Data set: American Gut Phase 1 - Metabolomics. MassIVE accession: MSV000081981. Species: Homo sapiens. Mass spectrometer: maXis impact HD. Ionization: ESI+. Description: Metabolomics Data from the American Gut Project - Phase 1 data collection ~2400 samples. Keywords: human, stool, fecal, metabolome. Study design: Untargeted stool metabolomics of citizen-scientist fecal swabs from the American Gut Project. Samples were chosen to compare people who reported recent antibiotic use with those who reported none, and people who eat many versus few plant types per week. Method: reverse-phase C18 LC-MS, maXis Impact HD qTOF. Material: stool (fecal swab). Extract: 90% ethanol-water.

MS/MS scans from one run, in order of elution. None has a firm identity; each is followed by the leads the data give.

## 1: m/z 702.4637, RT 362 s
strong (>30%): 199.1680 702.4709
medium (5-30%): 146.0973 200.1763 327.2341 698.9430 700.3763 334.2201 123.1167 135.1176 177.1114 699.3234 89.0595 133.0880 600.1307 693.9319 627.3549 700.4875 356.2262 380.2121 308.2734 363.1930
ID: Best ion formula, uncertain: C33H68NO14+. Confidence 0.61.
Fragment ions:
- 363.1930 C24H27O3+
- 356.2262 C15H34NO8+
- 334.2201 C16H32NO6+
- 199.1680 C12H23O2+
- 177.1114 C8H17O4+
- 135.1176 C10H15+
- 123.1167 C9H15+
- 89.0595 C4H9O2+

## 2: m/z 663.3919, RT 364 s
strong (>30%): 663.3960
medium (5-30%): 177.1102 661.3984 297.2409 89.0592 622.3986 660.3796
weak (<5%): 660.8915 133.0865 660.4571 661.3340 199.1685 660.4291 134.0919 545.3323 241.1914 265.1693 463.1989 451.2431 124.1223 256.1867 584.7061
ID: Best ion formula, uncertain: C33H59O13+. A better scan would help confirm this.

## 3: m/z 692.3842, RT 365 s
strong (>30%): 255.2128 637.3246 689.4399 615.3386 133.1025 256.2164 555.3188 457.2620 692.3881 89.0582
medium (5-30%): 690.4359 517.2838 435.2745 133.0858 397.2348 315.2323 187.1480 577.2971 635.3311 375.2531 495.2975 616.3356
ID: Best ion formula, uncertain: C33H58NO14+. A better scan would help confirm this.
